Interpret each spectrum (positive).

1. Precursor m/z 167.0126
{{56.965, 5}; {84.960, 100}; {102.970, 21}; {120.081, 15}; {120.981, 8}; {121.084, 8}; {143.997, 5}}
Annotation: Probably not a sample metabolite as such: calcium adduct ion, CaC5H7N2O2+. RT = 516 s

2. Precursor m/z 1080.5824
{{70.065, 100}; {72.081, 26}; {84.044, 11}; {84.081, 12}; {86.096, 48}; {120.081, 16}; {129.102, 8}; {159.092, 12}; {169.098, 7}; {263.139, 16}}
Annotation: Low-mass fragments fit 159.092 C10H11N2+, 129.102 C6H13N2O+, 120.081 C8H10N+, 86.096 C5H12N+, 84.081 C5H10N+, 84.044 C4H6NO+, 72.081 C4H10N+, 70.065 C4H8N+. Commonly read as 120.081 (phenylalanine immonium), 86.096 (leucine or isoleucine immonium), 70.065 (proline immonium), though other structures fit. No confident formula. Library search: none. RT = 324 s

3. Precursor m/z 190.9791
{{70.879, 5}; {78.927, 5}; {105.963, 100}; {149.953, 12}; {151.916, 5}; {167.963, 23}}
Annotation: Likely inorganic or metal-containing ion. RT = 541 s

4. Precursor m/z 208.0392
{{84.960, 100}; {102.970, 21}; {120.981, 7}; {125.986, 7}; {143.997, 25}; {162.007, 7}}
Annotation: Probably not a sample metabolite as such: calcium adduct ion, CaC7H10N3O2+. RT = 512 s

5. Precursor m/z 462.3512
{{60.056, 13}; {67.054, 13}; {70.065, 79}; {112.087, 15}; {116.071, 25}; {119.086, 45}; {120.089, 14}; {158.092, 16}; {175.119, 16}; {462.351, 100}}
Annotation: Tentatively the lipid FA 20:4 amide of arginine (C26H44N4O3, [M+H]+). What was isolated is the M+1 isotope of that ion. RT = 403 s

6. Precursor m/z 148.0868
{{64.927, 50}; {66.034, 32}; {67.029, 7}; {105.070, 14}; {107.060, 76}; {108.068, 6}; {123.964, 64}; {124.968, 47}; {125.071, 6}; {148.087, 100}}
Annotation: The ion is C8H10N3+. RT = 595 s

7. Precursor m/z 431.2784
{{81.070, 15} "C6H9+"; {95.085, 15} "C7H11+"; {107.085, 18} "C8H11+"; {119.086, 14} "C9H11+"; {149.132, 23} "C11H17+"; {161.132, 17} "C12H17+"; {173.132, 16} "C13H17+"; {255.210, 100} "C19H27+"; {395.256, 42}; {413.267, 17} "C26H37O4+"}
Annotation: Likely formula C26H38O5 ([M+H]+, ion C26H39O5+). Likely class: Steroids and steroid derivatives. RT = 389 s

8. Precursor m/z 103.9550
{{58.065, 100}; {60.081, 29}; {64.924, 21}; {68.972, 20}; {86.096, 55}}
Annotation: No confident formula. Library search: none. RT = 553 s

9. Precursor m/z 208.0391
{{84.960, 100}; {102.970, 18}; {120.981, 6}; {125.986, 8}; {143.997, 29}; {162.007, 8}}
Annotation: Probably not a sample metabolite as such: calcium adduct ion, CaC7H10N3O2+. RT = 546 s

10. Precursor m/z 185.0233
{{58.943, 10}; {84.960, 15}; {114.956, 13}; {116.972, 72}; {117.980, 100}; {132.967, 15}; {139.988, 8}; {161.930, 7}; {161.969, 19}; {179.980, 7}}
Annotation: Likely inorganic or metal-containing ion. RT = 540 s

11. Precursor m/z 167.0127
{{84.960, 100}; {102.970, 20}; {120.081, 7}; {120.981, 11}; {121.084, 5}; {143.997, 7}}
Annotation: Probably not a sample metabolite as such: calcium adduct ion, CaC5H7N2O2+. RT = 542 s

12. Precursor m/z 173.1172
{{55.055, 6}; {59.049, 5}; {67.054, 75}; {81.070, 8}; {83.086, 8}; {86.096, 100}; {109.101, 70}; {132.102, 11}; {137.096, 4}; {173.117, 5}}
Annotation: Mass differences fit CH2O2 + H2O to 109.101. Low-mass fragments fit 132.102 C6H14NO2+, 109.101 C8H13+, 83.086 C6H11+, 81.070 C6H9+, 67.054 C5H7+, 59.049 C3H7O+, 55.055 C4H7+. No confident formula. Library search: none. RT = 356 s

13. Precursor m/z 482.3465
{{75.026, 91}; {92.053, 22}; {95.085, 23} "C7H11+"; {119.085, 23} "C9H11+"; {159.117, 33} "C12H15+"; {161.132, 28} "C12H17+"; {367.299, 70} "C26H39O+"; {411.289, 40} "C27H39O3+"; {429.299, 100} "C27H41O4+"; {446.309, 25}}
Annotation: Likely formula C27H44O6 ([M+NH4]+, ion C27H48NO6+). Likely class: Steroids and steroid derivatives. This scan alone may not settle the call. RT = 359 s.
Possible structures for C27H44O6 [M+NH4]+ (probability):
- CC(C(=O)O)C(=O)CCC(C)C1CCC2C3C(O)CC4CC(O)CCC4(C)C3CC(O)C12C (in silico), p=0.11
- CC(CC=CC(CO)C(=O)O)C1CCC2C3C(O)CC4CC(O)CCC4(C)C3CC(O)C12C, p=0.05
- CC(=CCCC(C)C1CCC2C3C(O)C(O)C4CC(O)CCC4(C)C3CC(O)C12C)C(=O)O, p=0.03
- other, p=0.81

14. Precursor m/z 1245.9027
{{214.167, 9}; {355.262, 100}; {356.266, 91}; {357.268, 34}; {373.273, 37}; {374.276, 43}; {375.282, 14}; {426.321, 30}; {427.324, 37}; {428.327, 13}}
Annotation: No confident formula. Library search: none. RT = 370 s

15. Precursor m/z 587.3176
{{78.037, 13}; {91.069, 13}; {95.086, 10} "C7H11+"; {151.983, 19}; {197.041, 10}; {209.133, 14} "C16H17+"; {533.287, 27}; {551.295, 17}; {569.305, 16}; {587.317, 100} "precursor"}
Annotation: Best ion formula, uncertain: C31H48NaO9+. This scan alone may not settle the call. RT = 322 s

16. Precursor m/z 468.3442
{{57.034, 12} "C3H5O+"; {57.070, 29} "C4H9+"; {62.060, 100} "C2H8NO+"; {71.086, 25} "C5H11+"; {75.044, 52} "C3H7O2+"; {85.101, 19} "C6H13+"; {98.984, 50} "H4O4P+"; {155.011, 7} "C3H8O5P+"; {327.326, 12} "C21H43O2+"; {425.303, 40} "C21H46O6P+"}
Annotation: Tentatively the lipid LPE O-18:0 (C23H50NO6P, [M+H]+). RT = 503 s

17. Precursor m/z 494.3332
{{83.060, 5} "C4H7N2+"; {95.061, 5} "C5H7N2+"; {110.071, 100} "C5H8N3+"; {156.077, 68} "C6H10N3O2+"; {227.114, 10} "C9H15N4O3+"; {494.333, 42} "precursor"}
Annotation: Tentatively CCCCCCCCCCCCCC(=O)NCC(=O)NC(C)C(=O)NC(Cc1cnc[nH]1)C(=O)O or a related isomer (C25H43N5O5, [M+H]+). Likely class: Polypeptides. RT = 382 s.
Possible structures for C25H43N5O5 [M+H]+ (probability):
- CCCCCCCCCCCCCC(=O)NCC(=O)NC(C)C(=O)NC(Cc1cnc[nH]1)C(=O)O, p=0.64
- other, p=0.36

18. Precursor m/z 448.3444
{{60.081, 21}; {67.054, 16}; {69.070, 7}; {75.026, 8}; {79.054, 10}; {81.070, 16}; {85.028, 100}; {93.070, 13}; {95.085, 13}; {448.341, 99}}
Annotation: Low-mass fragments fit 95.085 C7H11+, 93.070 C7H9+, 85.028 C4H5O2+, 81.070 C6H9+, 79.054 C6H7+, 69.070 C5H9+, 67.054 C5H7+, 60.081 C3H10N+. Commonly read as 85.028 (the acylcarnitine marker), though other structures fit. Ranked ion formulas (unconfirmed): C24H50NO4S+ (96% of fragment height). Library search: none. RT = 419 s

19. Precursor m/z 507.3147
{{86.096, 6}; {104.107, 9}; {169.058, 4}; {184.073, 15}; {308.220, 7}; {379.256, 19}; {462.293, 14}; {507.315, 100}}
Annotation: Mass differences fit CH3NO to 462.293. Low-mass fragments fit 104.107 C5H14NO+, 86.096 C5H12N+. Commonly read as 104.107 (choline), though other structures fit. No confident formula. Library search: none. RT = 423 s

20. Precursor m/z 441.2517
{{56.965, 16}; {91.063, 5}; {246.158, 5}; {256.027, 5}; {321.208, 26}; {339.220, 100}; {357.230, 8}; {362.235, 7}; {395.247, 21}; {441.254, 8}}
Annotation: Mass differences fit CH2O2 to 395.247. Ranked ion formulas (unconfirmed): C29H33N2O2+ (70% of fragment height). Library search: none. RT = 523 s

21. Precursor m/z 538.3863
{{60.081, 11} "C3H10N+"; {86.096, 27} "C5H12N+"; {104.107, 100} "C5H14NO+"; {125.000, 17} "C2H6O4P+"; {184.074, 20} "C5H15NO4P+"; {538.386, 34} "precursor"}
Annotation: Tentatively the lipid LPC 19:0 (C27H56NO7P, [M+H]+). RT = 475 s

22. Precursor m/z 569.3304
{{81.070, 17} "C6H9+"; {91.062, 13}; {95.085, 21} "C7H11+"; {107.085, 14} "C8H11+"; {109.101, 12} "C8H13+"; {121.101, 13} "C9H13+"; {135.117, 16} "C10H15+"; {147.116, 13} "C11H15+"; {339.267, 12} "C24H35O+"; {357.278, 100} "C24H37O2+"}
Annotation: [M+H]+ of C30H48O10; probably CC(CCC(=O)O)C1CCC2C3C(O)CC4CC(OC5OC(C(=O)O)C(O)C(O)C5O)CCC4(C)C3CCC12C or a near isomer. Likely class: Steroids and steroid derivatives. RT = 375 s

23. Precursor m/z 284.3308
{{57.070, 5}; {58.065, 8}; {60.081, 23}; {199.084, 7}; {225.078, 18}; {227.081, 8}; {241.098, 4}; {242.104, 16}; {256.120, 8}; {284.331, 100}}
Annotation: The ion is C19H42N+. RT = 551 s

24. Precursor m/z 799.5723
{{81.070, 14} "C6H9+"; {95.086, 17} "C7H11+"; {105.070, 15} "C8H9+"; {107.085, 16} "C8H11+"; {119.086, 12} "C9H11+"; {145.101, 13} "C11H13+"; {159.117, 12} "C12H15+"; {213.163, 14} "C16H21+"; {355.263, 100} "C24H35O2+"; {373.273, 56} "C24H37O3+"}
Annotation: Best ion formula, uncertain: C48H79O9+. This ion alone may not settle the call. RT = 370 s

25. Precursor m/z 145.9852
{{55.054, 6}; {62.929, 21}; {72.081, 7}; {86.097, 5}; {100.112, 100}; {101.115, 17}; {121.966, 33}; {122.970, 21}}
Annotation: No confident formula. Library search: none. RT = 532 s

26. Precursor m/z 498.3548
{{57.070, 47} "C4H9+"; {71.086, 31} "C5H11+"; {88.039, 91} "C3H6NO2+"; {98.984, 30} "H4O4P+"; {106.050, 31} "C3H8NO3+"; {113.000, 25} "CH6O4P+"; {155.010, 29} "C3H8O5P+"; {169.026, 39} "C4H10O5P+"; {313.273, 100} "C19H37O3+"; {393.239, 25}}
Annotation: Best ion formula, uncertain: C24H53NO7P+. This ion alone may not settle the call. RT = 507 s

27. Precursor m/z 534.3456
{{81.070, 27} "C6H9+"; {95.086, 25} "C7H11+"; {107.085, 25} "C8H11+"; {145.101, 24} "C11H13+"; {365.320, 29}; {383.331, 66}; {401.340, 100}; {454.387, 28}; {463.287, 79} "C27H43O4S+"; {481.300, 34}}
Annotation: Likely formula C27H48O7S ([M+NH4]+, ion C27H52NO7S+). Likely class: Steroids and steroid derivatives. RT = 444 s.
Possible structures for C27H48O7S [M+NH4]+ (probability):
- CC(CCCC(C)C1CCC2C3C(O)CC4CC(O)CCC4(C)C3CC(O)C12C)COS(=O)(=O)O (in silico), p=0.13
- other, p=0.87

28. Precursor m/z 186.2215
{{57.070, 7} "C4H9+"; {62.929, 3}; {72.081, 1} "C4H10N+"; {74.096, 4} "C4H12N+"; {103.955, 1}; {121.966, 15}; {128.143, 1} "C8H18N+"; {130.159, 13} "C8H20N+"; {144.982, 4}; {186.221, 100} "precursor"}
Annotation: The ion is C12H28N+. Likely class: Organonitrogen compounds. RT = 595 s

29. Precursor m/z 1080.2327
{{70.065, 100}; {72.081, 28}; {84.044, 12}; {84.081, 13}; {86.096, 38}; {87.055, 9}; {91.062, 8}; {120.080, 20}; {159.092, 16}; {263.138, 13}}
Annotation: Low-mass fragments fit 159.092 C10H11N2+, 120.080 C8H10N+, 87.055 C3H7N2O+, 86.096 C5H12N+, 84.081 C5H10N+, 84.044 C4H6NO+, 72.081 C4H10N+, 70.065 C4H8N+. Commonly read as 159.092 (tryptophan immonium), 120.080 (phenylalanine immonium), 86.096 (leucine or isoleucine immonium), though other structures fit. No confident formula. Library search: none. RT = 324 s

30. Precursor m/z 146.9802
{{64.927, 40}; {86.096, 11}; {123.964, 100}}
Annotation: Likely inorganic or metal-containing ion. RT = 356 s

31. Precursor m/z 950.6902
{{95.086, 13} "C7H11+"; {105.070, 11} "C8H9+"; {119.086, 8} "C9H11+"; {145.101, 15} "C11H13+"; {147.117, 9} "C11H15+"; {159.117, 13} "C12H15+"; {213.163, 10} "C16H21+"; {413.304, 100} "C27H41O3+"; {431.315, 65} "C27H43O4+"; {484.363, 64} "C27H50NO6+"}
Annotation: Tentatively CC(CCCC(CO)C(=O)O)C1CCC2C3C(O)CC4CC(O)CCC4(C)C3CC(O)C12C or a related isomer (C27H46O6, [2M+NH4]+). Likely class: Steroids and steroid derivatives. This ion alone may not settle the call. RT = 374 s

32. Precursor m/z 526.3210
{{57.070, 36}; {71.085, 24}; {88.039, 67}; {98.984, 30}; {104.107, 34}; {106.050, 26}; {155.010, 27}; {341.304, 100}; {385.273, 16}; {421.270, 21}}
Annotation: Low-mass fragments fit 106.050 C3H8NO3+, 104.107 C5H14NO+, 88.039 C3H6NO2+, 71.085 C5H11+, 57.070 C4H9+. Commonly read as 104.107 (choline), though other structures fit. No confident formula. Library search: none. RT = 444 s

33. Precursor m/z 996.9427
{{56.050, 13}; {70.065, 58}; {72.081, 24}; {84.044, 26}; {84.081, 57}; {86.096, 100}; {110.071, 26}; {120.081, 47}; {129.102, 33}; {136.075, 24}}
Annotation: Low-mass fragments fit 136.075 C8H10NO+, 129.102 C6H13N2O+, 120.081 C8H10N+, 110.071 C5H8N3+, 86.096 C5H12N+, 84.081 C5H10N+, 84.044 C4H6NO+, 72.081 C4H10N+, 70.065 C4H8N+, 56.050 C3H6N+. Commonly read as 136.075 (tyrosine immonium), 120.081 (phenylalanine immonium), 110.071 (histidine immonium), though other structures fit. No confident formula. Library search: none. RT = 332 s

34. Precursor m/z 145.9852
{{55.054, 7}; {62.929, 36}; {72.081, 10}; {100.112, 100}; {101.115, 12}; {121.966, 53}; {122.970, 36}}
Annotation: No confident formula. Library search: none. RT = 587 s

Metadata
Organism or sample type: Mus musculus
Instrument: Q Exactive
Sample metadata: extract: 70% methanol; material: jejunum; genotype: Baat knockout
Project: BAAT knockout mouse metabolome
MassIVE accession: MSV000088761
